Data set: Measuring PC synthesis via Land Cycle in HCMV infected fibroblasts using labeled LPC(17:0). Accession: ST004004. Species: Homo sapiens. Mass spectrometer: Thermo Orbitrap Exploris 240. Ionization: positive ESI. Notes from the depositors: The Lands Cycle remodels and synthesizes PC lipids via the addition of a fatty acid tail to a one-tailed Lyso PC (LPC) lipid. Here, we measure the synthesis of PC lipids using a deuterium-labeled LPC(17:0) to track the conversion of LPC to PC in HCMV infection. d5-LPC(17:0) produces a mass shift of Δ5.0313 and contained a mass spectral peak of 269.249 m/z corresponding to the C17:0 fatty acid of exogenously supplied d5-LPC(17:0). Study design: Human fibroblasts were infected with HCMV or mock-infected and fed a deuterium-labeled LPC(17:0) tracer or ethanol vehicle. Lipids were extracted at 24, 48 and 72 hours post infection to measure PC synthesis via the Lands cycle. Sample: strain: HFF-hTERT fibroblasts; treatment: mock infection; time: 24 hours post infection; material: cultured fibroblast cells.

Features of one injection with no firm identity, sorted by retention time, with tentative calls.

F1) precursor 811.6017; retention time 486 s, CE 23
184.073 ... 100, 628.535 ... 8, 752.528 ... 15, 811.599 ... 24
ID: Probably PC 38:4, C46H84NO8P, as [M+H]+. The selected precursor is its M+1 isotope peak. The spectrum may be mixed.

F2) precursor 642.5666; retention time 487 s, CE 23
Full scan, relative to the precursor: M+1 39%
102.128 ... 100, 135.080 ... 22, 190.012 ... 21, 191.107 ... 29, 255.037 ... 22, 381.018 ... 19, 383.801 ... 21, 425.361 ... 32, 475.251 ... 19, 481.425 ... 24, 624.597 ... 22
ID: Ion formula probably C38H76NO6+. Class: Glycerolipids.
Fragment ions: 135.080 C9H11O+ | 191.107 C12H15O2+ | 425.361 C26H49O4+ | 481.425 C30H57O4+

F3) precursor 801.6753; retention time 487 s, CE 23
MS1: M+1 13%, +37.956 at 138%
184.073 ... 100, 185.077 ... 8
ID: Probably SM 41:2;O2, C46H91N2O6P, as [M+H]+. The selected precursor is its M+2 isotope peak.

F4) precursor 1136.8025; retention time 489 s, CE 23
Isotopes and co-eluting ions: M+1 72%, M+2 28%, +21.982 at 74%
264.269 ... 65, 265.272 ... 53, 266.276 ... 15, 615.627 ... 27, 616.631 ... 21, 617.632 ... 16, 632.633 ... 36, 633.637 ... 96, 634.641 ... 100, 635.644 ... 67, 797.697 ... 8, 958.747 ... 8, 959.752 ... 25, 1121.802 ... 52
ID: Ion C60H114NO18+, likely [M+H]+ of C60H113NO18; structure open.

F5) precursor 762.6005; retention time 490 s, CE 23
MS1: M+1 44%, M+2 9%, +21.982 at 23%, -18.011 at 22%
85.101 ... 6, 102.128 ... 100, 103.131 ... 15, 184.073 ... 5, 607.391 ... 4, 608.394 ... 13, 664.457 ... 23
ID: Ion C42H85NO8P+, likely [M+H]+ of C42H84NO8P; structure open. Class: Glycerophospholipids.
Fragment ions: 85.101 C6H13+ | 102.128 C6H16N+ | 184.073 C5H15NO4P+

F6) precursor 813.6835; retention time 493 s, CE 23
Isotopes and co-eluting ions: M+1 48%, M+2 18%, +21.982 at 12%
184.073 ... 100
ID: Ion C47H94N2O6P+, likely [M+H]+ of C47H93N2O6P; structure open.
Fragment ions: 184.073 C5H15NO4P+

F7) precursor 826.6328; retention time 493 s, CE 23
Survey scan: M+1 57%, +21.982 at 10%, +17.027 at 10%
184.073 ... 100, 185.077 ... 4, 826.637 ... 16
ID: Ion formula probably C47H89NO8P+.
Fragment ions: 184.073 C5H15NO4P+ | 826.637 precursor

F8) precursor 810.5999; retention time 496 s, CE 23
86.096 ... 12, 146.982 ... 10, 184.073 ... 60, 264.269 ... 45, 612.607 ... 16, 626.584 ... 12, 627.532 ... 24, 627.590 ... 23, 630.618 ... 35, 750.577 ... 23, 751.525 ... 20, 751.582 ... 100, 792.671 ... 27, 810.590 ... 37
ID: Ion formula probably C46H85NO8P+. Class: Glycerophospholipids. The spectrum may be mixed.
Fragment ions: 86.096 C5H12N+ | 184.073 C5H15NO4P+ | 264.269 C18H34N+ | 612.607 C42H78NO+ | 630.618 C42H80NO2+ | 751.525 C43H76O8P+ (C3H9N lost)

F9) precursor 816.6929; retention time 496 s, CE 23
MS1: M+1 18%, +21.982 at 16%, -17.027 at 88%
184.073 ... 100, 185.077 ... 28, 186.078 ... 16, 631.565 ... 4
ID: Ion formula probably C46H95N3O6P+. This ion alone may not settle the call.
Fragment ions: 184.073 C5H15NO4P+

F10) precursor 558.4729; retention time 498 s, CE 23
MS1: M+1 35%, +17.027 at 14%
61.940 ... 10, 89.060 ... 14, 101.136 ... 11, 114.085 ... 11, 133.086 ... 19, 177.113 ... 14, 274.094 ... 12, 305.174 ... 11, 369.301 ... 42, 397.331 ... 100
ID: Ion formula probably C32H64NO6+.
Fragment ions: 369.301 C22H41O4+ | 397.331 C24H45O4+

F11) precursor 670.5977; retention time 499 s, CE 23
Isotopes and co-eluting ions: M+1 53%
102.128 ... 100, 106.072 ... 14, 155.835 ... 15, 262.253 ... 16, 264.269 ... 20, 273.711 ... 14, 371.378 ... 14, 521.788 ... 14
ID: The ion is C40H80NO6+. Class: Glycerolipids. This scan alone may not settle the call.
Fragment ions: 262.253 C18H32N+ | 264.269 C18H34N+

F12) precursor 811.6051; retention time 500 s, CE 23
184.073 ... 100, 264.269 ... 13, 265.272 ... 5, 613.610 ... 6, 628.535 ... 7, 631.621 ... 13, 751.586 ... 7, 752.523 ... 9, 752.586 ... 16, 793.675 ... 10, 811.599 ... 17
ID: A weak lead: PC 38:4, C46H84NO8P, [M+H]+. The selected precursor is its M+1 isotope peak. The spectrum may be mixed.

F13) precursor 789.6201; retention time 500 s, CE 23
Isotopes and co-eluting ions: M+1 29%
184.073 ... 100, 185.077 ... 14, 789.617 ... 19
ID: Probably PC 36:1, C44H86NO8P, as [M+H]+. The selected precursor is its M+1 isotope peak.

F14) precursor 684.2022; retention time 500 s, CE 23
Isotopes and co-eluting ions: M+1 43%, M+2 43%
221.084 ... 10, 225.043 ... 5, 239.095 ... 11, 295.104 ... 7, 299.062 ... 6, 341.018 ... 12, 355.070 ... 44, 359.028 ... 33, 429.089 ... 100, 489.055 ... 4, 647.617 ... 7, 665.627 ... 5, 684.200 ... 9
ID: Likely siloxane background ion.

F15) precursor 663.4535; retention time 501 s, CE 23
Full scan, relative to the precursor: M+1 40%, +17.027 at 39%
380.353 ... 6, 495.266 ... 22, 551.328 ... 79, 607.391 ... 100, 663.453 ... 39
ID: [M+H]+ of C42H63O4P, probably Tris(2,4-di-tert-butylphenyl)phosphate, CC(C)(C)c1ccc(OP(=O)(Oc2ccc(C(C)(C)C)cc2C(C)(C)C)Oc2ccc(C(C)(C)C)cc2C(C)(C)C)c(C(C)(C)C)c1.
Fragment ions: 495.266 C30H40O4P+ | 551.328 C34H48O4P+ | 607.391 C38H56O4P+ (C4H8 lost) | 663.453 precursor
Candidates for C42H63O4P [M+H]+, with the chance of each: Tris(2,4-di-tert-butylphenyl)phosphate, CC(C)(C)c1ccc(OP(=O)(Oc2ccc(C(C)(C)C)cc2C(C)(C)C)Oc2ccc(C(C)(C)C)cc2C(C)(C)C)c(C(C)(C)C)c1, p=0.78 | none of these, p=0.22

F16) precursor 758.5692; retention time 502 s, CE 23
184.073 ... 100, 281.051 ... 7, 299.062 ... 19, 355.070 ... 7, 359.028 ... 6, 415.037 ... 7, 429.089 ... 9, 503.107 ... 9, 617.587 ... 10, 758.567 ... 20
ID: Ion C42H81NO8P+, likely [M+H]+ of C42H80NO8P; structure open. The spectrum may be mixed.
Fragment ions: 184.073 C5H15NO4P+ | 617.587 C41H77O3+ | 758.567 precursor

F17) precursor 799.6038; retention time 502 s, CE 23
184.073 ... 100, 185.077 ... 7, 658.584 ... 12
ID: The ion is C45H85NO8P+. The selected precursor is its M+1 isotope peak. The spectrum may be mixed.

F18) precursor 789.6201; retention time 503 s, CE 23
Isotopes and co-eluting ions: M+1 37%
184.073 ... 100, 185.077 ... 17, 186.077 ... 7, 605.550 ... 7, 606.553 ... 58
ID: Probably PC 36:1, C44H86NO8P, as [M+H]+. The selected precursor is its M+1 isotope peak.

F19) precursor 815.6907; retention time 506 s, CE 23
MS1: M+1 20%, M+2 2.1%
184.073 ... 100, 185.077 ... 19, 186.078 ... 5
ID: Probably SM 42:2;O2, C47H93N2O6P, as [M+H]+. The selected precursor is its M+2 isotope peak.

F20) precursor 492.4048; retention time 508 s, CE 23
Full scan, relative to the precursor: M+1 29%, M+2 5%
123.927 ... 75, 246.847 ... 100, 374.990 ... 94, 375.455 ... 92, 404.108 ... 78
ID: Ion formula probably C30H54NO4+. This scan alone may not settle the call. Much of the strong signal is not assigned to this ion.

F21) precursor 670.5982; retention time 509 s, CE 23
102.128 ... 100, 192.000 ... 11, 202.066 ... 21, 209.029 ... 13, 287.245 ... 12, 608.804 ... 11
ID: Ion formula probably C40H80NO6+. This scan alone may not settle the call. The spectrum may be mixed.
Fragment ions: 102.128 C6H16N+

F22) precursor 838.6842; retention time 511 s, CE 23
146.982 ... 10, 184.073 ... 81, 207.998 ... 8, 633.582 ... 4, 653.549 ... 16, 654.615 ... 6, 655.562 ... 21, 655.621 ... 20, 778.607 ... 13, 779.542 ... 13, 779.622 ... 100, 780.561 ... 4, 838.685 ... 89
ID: The ion is C47H95N2NaO6P+. The selected precursor is its M+1 isotope peak. The spectrum may be mixed.

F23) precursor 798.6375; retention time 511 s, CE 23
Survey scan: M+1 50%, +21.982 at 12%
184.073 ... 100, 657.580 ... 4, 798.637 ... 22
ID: Probably PC O-38:3, C46H88NO7P, as [M+H]+.
Fragment ions: 184.073 C5H15NO4P+ | 657.580 C43H77O4+ | 798.637 precursor

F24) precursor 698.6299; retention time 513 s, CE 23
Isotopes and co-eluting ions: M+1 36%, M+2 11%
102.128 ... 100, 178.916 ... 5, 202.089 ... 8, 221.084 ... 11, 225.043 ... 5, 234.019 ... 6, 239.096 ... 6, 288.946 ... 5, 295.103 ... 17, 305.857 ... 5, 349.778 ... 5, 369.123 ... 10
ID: Ion formula probably C42H84NO6+. This scan alone may not settle the call.

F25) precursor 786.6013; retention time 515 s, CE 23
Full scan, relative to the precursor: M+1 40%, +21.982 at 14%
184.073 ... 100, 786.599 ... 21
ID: Ion formula probably C44H85NO8P+. Class: Glycerophospholipids.
Fragment ions: 184.073 C5H15NO4P+ | 786.599 precursor

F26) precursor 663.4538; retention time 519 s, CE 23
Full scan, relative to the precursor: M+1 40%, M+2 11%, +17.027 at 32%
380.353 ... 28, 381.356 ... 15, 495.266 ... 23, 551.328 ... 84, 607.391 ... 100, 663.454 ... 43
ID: [M+H]+ of C42H63O4P, probably Tris(2,4-di-tert-butylphenyl)phosphate, CC(C)(C)c1ccc(OP(=O)(Oc2ccc(C(C)(C)C)cc2C(C)(C)C)Oc2ccc(C(C)(C)C)cc2C(C)(C)C)c(C(C)(C)C)c1.
Fragment ions: 495.266 C30H40O4P+ | 551.328 C34H48O4P+ | 607.391 C38H56O4P+ (C4H8 lost) | 663.454 precursor
Candidates for C42H63O4P [M+H]+, with the chance of each: Tris(2,4-di-tert-butylphenyl)phosphate, CC(C)(C)c1ccc(OP(=O)(Oc2ccc(C(C)(C)C)cc2C(C)(C)C)Oc2ccc(C(C)(C)C)cc2C(C)(C)C)c(C(C)(C)C)c1, p=0.78 | none of these, p=0.22

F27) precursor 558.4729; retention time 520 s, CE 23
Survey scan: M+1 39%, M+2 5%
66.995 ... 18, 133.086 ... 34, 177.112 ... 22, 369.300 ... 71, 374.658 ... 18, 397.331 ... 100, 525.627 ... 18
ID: Ion formula probably C32H64NO6+.
Fragment ions: 369.300 C22H41O4+ | 397.331 C24H45O4+

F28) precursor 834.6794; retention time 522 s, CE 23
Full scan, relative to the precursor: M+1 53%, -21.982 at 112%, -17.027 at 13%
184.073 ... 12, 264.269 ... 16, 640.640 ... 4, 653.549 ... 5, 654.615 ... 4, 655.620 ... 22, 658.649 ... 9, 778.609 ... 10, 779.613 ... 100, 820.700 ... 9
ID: The ion is C48H93NNaO8+. This ion alone may not settle the call. Much of the strong signal is not assigned to this ion.

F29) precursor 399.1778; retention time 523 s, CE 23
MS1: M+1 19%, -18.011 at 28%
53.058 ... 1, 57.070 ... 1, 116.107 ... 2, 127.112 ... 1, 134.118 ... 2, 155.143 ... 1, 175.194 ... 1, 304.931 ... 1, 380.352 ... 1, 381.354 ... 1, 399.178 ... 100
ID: Ion formula probably C21H28NaO6+. This ion alone may not settle the call.
